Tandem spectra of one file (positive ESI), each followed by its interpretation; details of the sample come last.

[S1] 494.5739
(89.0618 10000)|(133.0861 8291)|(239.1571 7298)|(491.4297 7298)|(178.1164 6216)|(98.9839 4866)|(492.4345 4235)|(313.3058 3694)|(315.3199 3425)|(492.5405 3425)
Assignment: Unassigned. It comes off at 511 s.

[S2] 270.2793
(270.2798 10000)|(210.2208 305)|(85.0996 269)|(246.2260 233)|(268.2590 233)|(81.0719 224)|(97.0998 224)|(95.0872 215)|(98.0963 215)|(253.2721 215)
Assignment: Tentative composition C17H36NO+. It comes off at 487 s.

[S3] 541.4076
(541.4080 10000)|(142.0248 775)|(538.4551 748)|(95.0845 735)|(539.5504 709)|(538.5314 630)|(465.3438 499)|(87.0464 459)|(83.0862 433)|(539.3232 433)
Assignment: Tentative composition C29H58NaO7+. This ion alone may not settle the call. It comes off at 517 s.

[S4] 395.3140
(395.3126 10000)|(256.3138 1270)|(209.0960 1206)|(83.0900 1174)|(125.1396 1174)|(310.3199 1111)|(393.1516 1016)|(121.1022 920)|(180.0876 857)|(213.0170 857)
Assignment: Tentative composition C24H43O4+. This scan alone may not settle the call. It comes off at 494 s.

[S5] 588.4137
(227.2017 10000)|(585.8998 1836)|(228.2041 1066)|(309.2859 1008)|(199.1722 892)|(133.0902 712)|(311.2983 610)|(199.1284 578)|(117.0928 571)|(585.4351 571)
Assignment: Tentative composition C31H58NO9+. This scan alone may not settle the call. It comes off at 518 s.

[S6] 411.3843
(109.1013 10000) C8H13+|(127.1124 2109) C8H15O+|(110.1064 1561)|(411.3821 964) C26H51O3+ precursor|(111.0783 852)|(129.0935 801)|(393.3840 751)|(99.1220 598)|(409.2461 578)|(161.0986 487)
Assignment: Ion C26H51O3+, likely [M+H]+ of C26H50O3; structure open. This scan alone may not settle the call. Confidence 0.70. It comes off at 502 s.
Candidates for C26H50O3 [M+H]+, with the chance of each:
4-(oxolan-2-yl)butan-2-yl octadecanoate, CCCCCCCCCCCCCCCCCC(=O)OC(C)CCC1CCCO1 11%
none of these 89%

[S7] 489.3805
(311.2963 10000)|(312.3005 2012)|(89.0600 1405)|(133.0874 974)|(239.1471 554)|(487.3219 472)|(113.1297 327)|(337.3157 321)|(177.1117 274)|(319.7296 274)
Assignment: Ion formula C27H53O7+; adduct and structure open. This scan alone may not settle the call. It comes off at 510 s.

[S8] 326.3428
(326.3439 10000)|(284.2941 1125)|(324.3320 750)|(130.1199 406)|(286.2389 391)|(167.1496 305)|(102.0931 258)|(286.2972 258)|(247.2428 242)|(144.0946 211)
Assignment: Losses from the precursor: C3H6 to 284.2941. It comes off at 505 s.

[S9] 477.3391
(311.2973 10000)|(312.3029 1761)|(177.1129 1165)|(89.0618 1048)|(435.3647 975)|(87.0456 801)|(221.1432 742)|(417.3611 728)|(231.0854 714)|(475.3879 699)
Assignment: Tentative composition C25H49O8+. This scan alone may not settle the call. It comes off at 498 s.

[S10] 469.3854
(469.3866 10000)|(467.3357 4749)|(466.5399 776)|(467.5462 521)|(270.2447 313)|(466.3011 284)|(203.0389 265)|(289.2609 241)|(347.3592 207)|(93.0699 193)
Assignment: Tentative composition C26H54NaO5+. This ion alone may not settle the call. It comes off at 514 s.

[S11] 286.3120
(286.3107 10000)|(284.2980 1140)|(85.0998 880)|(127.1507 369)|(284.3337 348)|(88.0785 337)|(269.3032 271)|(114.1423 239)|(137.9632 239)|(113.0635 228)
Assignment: Tentative composition C18H40NO+. This scan alone may not settle the call. It comes off at 497 s.

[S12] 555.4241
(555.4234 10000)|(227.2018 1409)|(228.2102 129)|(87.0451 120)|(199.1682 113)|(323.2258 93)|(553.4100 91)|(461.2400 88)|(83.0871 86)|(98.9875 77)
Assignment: Ion formula C30H60NaO7+; adduct and structure open. This scan alone may not settle the call. It comes off at 521 s.

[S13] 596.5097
(311.2951 10000) C20H39O2+|(594.4609 3181)|(312.2986 2871)|(596.5165 2749)|(579.4847 1908) C32H67O8+|(89.0603 1487)|(279.2294 851)|(133.0891 795)|(310.3130 786)|(103.0781 739)
Assignment: Ion C32H70NO8+, likely [M+NH4]+ of C32H66O8; structure open. This scan alone may not settle the call. Confidence 0.70. It comes off at 512 s.
Candidates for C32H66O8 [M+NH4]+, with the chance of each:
CCCCCCCCCCCCCCCCCCOCCOCCOCCOCCOCCOCCOCCO 24%
none of these 76%

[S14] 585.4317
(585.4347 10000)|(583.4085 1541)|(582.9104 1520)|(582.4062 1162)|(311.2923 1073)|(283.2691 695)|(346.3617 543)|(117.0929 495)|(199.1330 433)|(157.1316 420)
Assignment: No annotation. It comes off at 513 s.

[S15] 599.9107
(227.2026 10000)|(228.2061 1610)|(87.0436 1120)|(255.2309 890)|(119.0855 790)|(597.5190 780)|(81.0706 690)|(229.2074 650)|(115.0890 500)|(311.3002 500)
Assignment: Fragments with one fitting formula: 119.0855 C9H11+, 87.0436 C4H7O2+, 81.0706 C6H9+. It comes off at 518 s.

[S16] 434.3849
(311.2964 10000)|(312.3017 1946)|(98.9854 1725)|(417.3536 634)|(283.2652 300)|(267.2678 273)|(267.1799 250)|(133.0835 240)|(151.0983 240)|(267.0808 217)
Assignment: Ion formula C24H52NO5+; adduct and structure open. Some main peaks are unassigned, so the spectrum may be mixed. It comes off at 494 s.

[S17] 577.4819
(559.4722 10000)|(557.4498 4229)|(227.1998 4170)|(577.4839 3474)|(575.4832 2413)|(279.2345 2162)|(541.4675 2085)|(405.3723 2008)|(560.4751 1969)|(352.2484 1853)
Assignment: Ion formula C36H65O5+; adduct and structure open. It comes off at 517 s.

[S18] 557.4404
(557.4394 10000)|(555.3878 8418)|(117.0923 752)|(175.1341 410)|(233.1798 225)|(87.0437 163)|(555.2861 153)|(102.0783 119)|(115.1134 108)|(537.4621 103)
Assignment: Tentative composition C30H62NaO7+. This ion alone may not settle the call. It comes off at 511 s.

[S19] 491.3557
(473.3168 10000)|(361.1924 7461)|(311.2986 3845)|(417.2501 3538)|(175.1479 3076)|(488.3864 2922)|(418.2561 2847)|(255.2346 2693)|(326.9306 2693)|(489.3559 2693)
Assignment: Not annotated. It comes off at 505 s.

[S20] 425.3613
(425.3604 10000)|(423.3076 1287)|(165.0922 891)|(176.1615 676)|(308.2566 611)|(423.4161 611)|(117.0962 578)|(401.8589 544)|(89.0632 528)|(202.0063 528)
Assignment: Tentative composition C26H49O4+. This scan alone may not settle the call. It comes off at 515 s.

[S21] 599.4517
(599.4496 10000) C32H64NaO8+ precursor|(227.2002 3809) C14H27O2+|(228.2048 680)|(597.5225 506)|(199.1694 436) C12H23O2+|(115.0881 271)|(279.2279 262) C16H32NaO2+|(579.4914 247)|(597.4334 247)|(297.2432 229) C18H33O3+
Assignment: Tentative composition C32H64NaO8+. This ion alone may not settle the call. Confidence 0.71. It comes off at 518 s.

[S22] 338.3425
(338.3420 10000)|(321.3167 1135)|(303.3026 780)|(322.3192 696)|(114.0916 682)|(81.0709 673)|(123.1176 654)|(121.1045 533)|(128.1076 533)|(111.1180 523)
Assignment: Ion formula C22H44NO+; adduct and structure open. This scan alone may not settle the call. It comes off at 503 s.

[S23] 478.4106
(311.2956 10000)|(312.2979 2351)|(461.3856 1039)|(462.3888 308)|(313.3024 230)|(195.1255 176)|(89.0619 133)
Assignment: Ion formula C26H56NO6+; adduct and structure open. Some main peaks are unassigned, so the spectrum may be mixed. It comes off at 490 s.

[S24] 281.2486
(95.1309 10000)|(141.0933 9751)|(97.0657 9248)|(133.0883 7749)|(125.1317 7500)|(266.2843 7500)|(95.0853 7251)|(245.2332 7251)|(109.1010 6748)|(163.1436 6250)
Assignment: Tentative composition C18H33O2+. This scan alone may not settle the call. Some main peaks are unassigned, so the spectrum may be mixed. It comes off at 505 s.

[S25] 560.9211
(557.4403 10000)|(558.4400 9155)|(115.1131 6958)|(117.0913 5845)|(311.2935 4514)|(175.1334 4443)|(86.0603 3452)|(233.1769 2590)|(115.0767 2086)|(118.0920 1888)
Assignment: Fragments with one fitting formula: 117.0913 C6H13O2+, 86.0603 C4H8NO+. It comes off at 513 s.

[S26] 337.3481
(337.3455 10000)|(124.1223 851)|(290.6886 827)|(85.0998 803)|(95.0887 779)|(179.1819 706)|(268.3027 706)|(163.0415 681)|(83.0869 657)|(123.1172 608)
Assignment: Tentative composition C23H45O+. This scan alone may not settle the call. It comes off at 519 s.

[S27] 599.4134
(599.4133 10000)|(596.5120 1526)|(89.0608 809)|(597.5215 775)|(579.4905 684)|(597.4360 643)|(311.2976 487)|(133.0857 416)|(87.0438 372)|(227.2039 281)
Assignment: Tentative composition C33H59O9+. This scan alone may not settle the call. It comes off at 511 s.

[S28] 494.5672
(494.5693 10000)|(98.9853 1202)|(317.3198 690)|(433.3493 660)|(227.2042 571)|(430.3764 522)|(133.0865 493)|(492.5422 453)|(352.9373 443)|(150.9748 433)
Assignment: Unknown. It comes off at 498 s.

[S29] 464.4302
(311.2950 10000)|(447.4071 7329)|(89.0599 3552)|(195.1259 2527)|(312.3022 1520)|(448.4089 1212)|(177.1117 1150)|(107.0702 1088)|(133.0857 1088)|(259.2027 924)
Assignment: Ion C26H58NO5+, likely [M+NH4]+ of C26H54O5; structure open. It comes off at 513 s.

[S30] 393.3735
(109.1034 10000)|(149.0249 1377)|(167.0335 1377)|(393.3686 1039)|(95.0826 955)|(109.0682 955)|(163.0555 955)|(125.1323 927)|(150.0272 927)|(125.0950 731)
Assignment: Tentative composition C26H49O2+. This scan alone may not settle the call. Some main peaks are unassigned, so the spectrum may be mixed. It comes off at 503 s.

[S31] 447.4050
(447.4038 10000) C26H55O5+ precursor|(311.2944 7021)|(195.1223 6123) C8H19O5+|(89.0599 3835)|(133.0858 2883)|(177.1116 1069)|(113.1347 933)|(183.1742 744) C12H23O+|(445.2347 681)|(196.1291 660)
Assignment: Ion formula C26H55O5+; adduct and structure open. Confidence 0.95. It comes off at 513 s.

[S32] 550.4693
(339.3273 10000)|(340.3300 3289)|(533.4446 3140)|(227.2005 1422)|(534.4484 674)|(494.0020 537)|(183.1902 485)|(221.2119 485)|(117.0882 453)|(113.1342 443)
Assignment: Ion C30H64NO7+, likely [M+NH4]+ of C30H60O7; structure open. Some main peaks are unassigned, so the spectrum may be mixed. It comes off at 522 s.

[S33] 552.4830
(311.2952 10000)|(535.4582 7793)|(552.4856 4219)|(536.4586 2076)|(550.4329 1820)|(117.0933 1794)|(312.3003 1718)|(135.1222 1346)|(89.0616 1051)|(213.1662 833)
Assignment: Ion formula C30H66NO7+; adduct and structure open. This scan alone may not settle the call. Some main peaks are unassigned, so the spectrum may be mixed. It comes off at 512 s.

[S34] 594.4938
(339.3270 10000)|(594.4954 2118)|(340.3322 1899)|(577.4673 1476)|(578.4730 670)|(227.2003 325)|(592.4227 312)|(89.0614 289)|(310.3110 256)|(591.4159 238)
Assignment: Ion C32H68NO8+, likely [M+NH4]+ of C32H64O8; structure open. Some main peaks are unassigned, so the spectrum may be mixed. It comes off at 520 s.

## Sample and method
Source: Homo sapiens
Instrument: maXis
Study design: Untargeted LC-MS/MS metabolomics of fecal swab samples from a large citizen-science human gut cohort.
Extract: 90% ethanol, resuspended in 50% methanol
Material: feces
Dataset: AmericanGut3K dataset
